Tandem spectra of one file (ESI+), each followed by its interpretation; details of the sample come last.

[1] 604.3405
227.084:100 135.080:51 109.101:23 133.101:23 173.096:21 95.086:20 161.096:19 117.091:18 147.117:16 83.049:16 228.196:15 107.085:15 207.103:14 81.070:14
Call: Formula candidates: C33H51NO7P+, score 0.49. Low-mass fragments fit 147.117 C11H15+, 135.080 C9H11O+, 133.101 C10H13+, 117.091 C6H13O2+, 109.101 C8H13+, 107.085 C8H11+, 95.086 C7H11+, 83.049 C5H7O+, 81.070 C6H9+. Observed at 10.7 min.

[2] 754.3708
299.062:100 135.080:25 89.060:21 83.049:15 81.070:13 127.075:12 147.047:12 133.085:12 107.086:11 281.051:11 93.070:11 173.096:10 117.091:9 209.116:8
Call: Low-mass fragments fit 135.080 C9H11O+, 127.075 C7H11O2+, 117.091 C6H13O2+, 107.086 C8H11+, 93.070 C7H9+, 89.060 C4H9O2+, 83.049 C5H7O+, 81.070 C6H9+. Commonly read as 89.060 (polyethylene glycol unit), though other structures fit. Observed at 10.9 min.

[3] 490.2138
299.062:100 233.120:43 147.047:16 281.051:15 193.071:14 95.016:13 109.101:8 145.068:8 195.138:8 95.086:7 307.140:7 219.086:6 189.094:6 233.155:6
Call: Low-mass fragments fit 109.101 C8H13+, 95.086 C7H11+. Observed at 10.9 min.

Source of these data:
Source given for the study: environmental samples
MS platform: Q Exactive
Preparation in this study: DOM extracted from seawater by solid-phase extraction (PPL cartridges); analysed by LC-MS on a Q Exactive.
Sample: method: Q Exactive LC-MS; setting: coral reef; material: coral reef seawater dissolved organic matter; extract: solid-phase extraction (PPL)
Title: DOM - Curacao Coral Reef
MassIVE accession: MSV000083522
